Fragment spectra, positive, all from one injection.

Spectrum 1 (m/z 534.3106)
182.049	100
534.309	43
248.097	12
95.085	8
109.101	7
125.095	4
Small ions: 109.101 C8H13+, 95.085 C7H11+. No formula scored well. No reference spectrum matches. Retention 12.5 min.

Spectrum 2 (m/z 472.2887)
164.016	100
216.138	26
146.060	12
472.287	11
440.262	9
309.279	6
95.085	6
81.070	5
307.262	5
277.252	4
Small ions: 95.085 C7H11+, 81.070 C6H9+. Tentative formulas, best first: C28H42NO3S+ 0.17; C22H43NNaO8+ 0.09. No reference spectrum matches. Retention 16.8 min.

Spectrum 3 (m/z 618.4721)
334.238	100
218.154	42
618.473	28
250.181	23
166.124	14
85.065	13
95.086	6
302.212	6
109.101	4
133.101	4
Tentative formulas, best first: C37H64NO6+ 0.65. Under C37H64NO6+: peaks explained: 334.238 C20H32NO3+, 302.212 C19H28NO2+, 250.181 C15H24NO2+, 218.154 C14H20NO+, 166.124 C10H16NO+, 109.101 C8H13+, 95.086 C7H11+, 85.065 C5H9O+. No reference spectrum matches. Retention 20.2 min.

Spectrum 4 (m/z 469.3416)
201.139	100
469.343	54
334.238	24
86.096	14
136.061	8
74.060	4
Best ion formula, uncertain: C29H45N2O3+. Estimated probability 0.50. Retention 11.5 min.
Peak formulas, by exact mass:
469.343 precursor
334.238 C20H32NO3+
201.139 C13H17N2+
86.096 C5H12N+
74.060 C3H8NO+

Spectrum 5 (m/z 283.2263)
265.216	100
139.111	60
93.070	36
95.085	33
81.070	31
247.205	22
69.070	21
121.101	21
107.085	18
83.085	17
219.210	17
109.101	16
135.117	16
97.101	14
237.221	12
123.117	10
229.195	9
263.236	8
A weak lead: FA 17:2;O, C17H30O3, [M+H]+. Estimated probability 0.50. Retention 13.2 min.
Peak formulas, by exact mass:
265.216 C17H29O2+ loss of H2O
247.205 C17H27O+ loss of 2 H2O
237.221 C16H29O+ loss of CH2O2
229.195 C17H25+ loss of 3 H2O
219.210 C16H27+ loss of CH2O2 + H2O
139.111 C9H15O+
135.117 C10H15+
123.117 C9H15+
121.101 C9H13+
109.101 C8H13+
107.085 C8H11+
97.101 C7H13+
95.085 C7H11+
93.070 C7H9+
83.085 C6H11+
81.070 C6H9+
69.070 C5H9+

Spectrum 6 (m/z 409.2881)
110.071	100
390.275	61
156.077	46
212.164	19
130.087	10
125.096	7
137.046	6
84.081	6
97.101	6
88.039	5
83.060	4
Small ions: 130.087 C6H12NO2+, 97.101 C7H13+, 84.081 C5H10N+. No formula scored well. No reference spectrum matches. Retention 9.3 min.

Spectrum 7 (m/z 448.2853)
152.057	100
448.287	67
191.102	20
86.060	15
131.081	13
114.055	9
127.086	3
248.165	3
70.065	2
Small ions: 114.055 C5H8NO2+, 86.060 C4H8NO+. No formula scored well. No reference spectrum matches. Retention 10.5 min.

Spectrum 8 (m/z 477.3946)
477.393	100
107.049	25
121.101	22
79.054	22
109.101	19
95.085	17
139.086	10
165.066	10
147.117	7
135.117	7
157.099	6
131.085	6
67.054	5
Best ion formula, uncertain: C30H53O4+. Estimated probability 0.55. Retention 17.7 min.
Peak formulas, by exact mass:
477.393 precursor
147.117 C11H15+
135.117 C10H15+
131.085 C10H11+
121.101 C9H13+
109.101 C8H13+
107.049 C7H7O+
95.085 C7H11+
79.054 C6H7+
67.054 C5H7+

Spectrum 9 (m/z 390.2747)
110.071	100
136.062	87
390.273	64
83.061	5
Ion C22H36N3O3+, likely [M+H]+ of C22H35N3O3; structure open. Estimated probability 0.71. Retention 9.3 min.
Peak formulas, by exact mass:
390.273 precursor
110.071 C5H8N3+
83.061 C4H7N2+

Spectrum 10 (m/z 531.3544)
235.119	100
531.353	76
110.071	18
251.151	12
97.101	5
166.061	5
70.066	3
Small ions: 97.101 C7H13+. Tentative formulas, best first: C29H47N4O5+ 0.10. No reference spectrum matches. Retention 10.0 min.

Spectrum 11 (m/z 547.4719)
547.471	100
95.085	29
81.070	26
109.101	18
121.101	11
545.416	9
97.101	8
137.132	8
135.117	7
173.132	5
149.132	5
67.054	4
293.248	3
Best ion formula, uncertain: C35H63O4+. Estimated probability 0.67. Retention 20.9 min.
Peak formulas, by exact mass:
547.471 precursor
293.248 C19H33O2+
173.132 C13H17+
149.132 C11H17+
137.132 C10H17+
135.117 C10H15+
121.101 C9H13+
109.101 C8H13+
97.101 C7H13+
95.085 C7H11+
81.070 C6H9+
67.054 C5H7+

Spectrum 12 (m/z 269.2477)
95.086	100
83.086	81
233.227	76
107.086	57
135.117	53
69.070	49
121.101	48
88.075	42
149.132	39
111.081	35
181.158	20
Ion C17H33O2+, likely [M+H]+ of C17H32O2; structure open. Estimated probability 0.71. Retention 16.3 min.
Structure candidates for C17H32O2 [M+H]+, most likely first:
5-tridecyloxolan-2-one, CCCCCCCCCCCCCC1CCC(=O)O1 (8%)
8-decyloxocan-2-one, CCCCCCCCCCC1CCCCCC(=O)O1 (4%)
9-nonyloxonan-2-one, CCCCCCCCCC1CCCCCCC(=O)O1 (4%)
6-dodecyloxan-2-one, CCCCCCCCCCCCC1CCCC(=O)O1 (3%)
other (81%)
Peak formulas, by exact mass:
233.227 C17H29+ loss of 2 H2O
181.158 C12H21O+ loss of C5H12O
135.117 C10H15+
121.101 C9H13+
111.081 C7H11O+
107.086 C8H11+
95.086 C7H11+
83.086 C6H11+
69.070 C5H9+

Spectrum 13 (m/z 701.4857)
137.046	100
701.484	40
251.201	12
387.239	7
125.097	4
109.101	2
Tentative formulas, best first: C39H65N4O7+ 0.24. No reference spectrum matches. Retention 16.2 min.

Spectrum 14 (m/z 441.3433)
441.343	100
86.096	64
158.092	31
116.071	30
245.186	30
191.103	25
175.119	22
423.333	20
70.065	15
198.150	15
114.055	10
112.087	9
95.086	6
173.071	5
Ion C23H45N4O4+, likely [M+H]+ of C23H44N4O4; structure open. Estimated probability 0.71. Retention 10.1 min.
Structure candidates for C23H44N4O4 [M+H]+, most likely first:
CCCCCCCCCCCCCCC(=O)CC(=O)NC(CCCNC(=N)N)C(=O)O (in silico) (7%)
CCCCCCCCCCCCCCCC(=O)C(=O)NC(CCCNC(=N)N)C(=O)O (in silico) (5%)
other (88%)
Peak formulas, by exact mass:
441.343 precursor
423.333 C23H43N4O3+ loss of H2O
245.186 C12H25N2O3+
198.150 C11H20NO2+
191.103 C7H15N2O4+
175.119 C6H15N4O2+
173.071 C10H9N2O+
158.092 C6H12N3O2+
116.071 C5H10NO2+
114.055 C5H8NO2+
112.087 C5H10N3+
95.086 C7H11+
86.096 C5H12N+
70.065 C4H8N+

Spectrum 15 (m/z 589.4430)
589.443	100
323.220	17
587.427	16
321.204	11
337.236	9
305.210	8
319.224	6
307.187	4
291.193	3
Best ion formula, uncertain: C34H62NaO6+. Estimated probability 0.66. Retention 19.3 min.
Peak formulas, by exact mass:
589.443 precursor
319.224 C18H32NaO3+
307.187 C16H28NaO4+

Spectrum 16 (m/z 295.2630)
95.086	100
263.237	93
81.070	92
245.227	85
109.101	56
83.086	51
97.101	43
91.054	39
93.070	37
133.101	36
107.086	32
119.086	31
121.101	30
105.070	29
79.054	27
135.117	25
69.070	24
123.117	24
A weak lead: FA 18:1;O methyl ester, C19H36O3, [M+H-H2O]+. Estimated probability 0.64. Retention 15.4 min.
Peak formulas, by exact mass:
263.237 C18H31O+ loss of CH4O
245.227 C18H29+ loss of CH6O2
135.117 C10H15+
133.101 C10H13+
123.117 C9H15+
121.101 C9H13+
119.086 C9H11+
109.101 C8H13+
107.086 C8H11+
105.070 C8H9+
97.101 C7H13+
95.086 C7H11+
93.070 C7H9+
91.054 C7H7+
83.086 C6H11+
81.070 C6H9+
79.054 C6H7+
69.070 C5H9+

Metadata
Source: Pseudoalteromonas
Acquired on: impact II
Strain: Of5-H5
Medium: agar
Extract: Wet
Dataset: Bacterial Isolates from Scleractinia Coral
